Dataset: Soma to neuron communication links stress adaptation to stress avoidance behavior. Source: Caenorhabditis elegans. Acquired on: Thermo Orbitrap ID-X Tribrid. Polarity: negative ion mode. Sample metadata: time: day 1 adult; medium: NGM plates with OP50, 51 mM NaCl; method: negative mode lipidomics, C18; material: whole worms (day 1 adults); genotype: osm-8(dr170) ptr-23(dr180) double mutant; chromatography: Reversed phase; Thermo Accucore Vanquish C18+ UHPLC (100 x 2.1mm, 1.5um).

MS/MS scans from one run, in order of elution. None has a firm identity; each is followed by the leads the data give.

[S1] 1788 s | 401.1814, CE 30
59.0139 100.00 = C2H3O2-
236.9710 24.30
189.0771 23.71 = C8H13O5-
69.0106 20.75
178.0663 20.13
-> Best ion formula, uncertain: C19H29O9-. (p = 0.58) The spectrum may be mixed.

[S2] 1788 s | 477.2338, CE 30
59.0139 100.00 = C2H3O2-
61.9883 39.67
100.9336 35.84
217.0049 35.47
99.0453 29.74 = C5H7O2-
-> Best ion formula, uncertain: C22H37O11-. This scan alone may not settle the call. (p = 0.71) The spectrum may be mixed.

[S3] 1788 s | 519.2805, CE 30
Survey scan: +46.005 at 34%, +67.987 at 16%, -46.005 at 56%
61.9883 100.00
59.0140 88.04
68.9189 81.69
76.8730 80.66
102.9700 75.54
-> Best ion formula, uncertain: C25H43O11-. This ion alone may not settle the call. Some main peaks are unassigned, so the spectrum may be mixed.

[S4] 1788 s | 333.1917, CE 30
59.0138 100.00 = C2H3O2-
87.0090 42.43 = C3H3O3-
333.1953 35.33 = precursor
113.0605 35.16 = C6H9O2-
61.9884 29.05
273.1353 27.64 = C13H21O6- (C3H8O lost)
-> Best ion formula, uncertain: C16H29O7-. This scan alone may not settle the call. (p = 0.87) The spectrum may be mixed.

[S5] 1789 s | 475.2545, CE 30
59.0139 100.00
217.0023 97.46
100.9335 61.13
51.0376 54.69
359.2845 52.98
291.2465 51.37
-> Best ion formula, uncertain: C23H39O10-. This ion alone may not settle the call. Some main peaks are unassigned, so the spectrum may be mixed. The spectrum may be mixed.

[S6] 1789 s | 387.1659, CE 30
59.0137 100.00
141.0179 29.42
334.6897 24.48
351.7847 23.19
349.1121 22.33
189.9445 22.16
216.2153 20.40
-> Best ion formula, uncertain: C18H27O9-. This scan alone may not settle the call. The spectrum may be mixed.

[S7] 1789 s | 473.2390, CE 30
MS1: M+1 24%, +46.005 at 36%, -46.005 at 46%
59.0138 100.00 = C2H3O2-
57.0347 50.27 = C3H5O-
87.0081 38.52 = C3H3O3-
186.1808 36.64
-> Best ion formula, uncertain: C23H37O10-. (p = 0.64)

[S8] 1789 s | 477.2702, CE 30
59.0138 100.00 = C2H3O2-
61.9883 41.85
431.4503 26.15
97.0660 25.44 = C6H9O-
123.0250 24.80
-> Best ion formula, uncertain: C23H41O10-. This ion alone may not settle the call. (p = 0.81) The spectrum may be mixed.
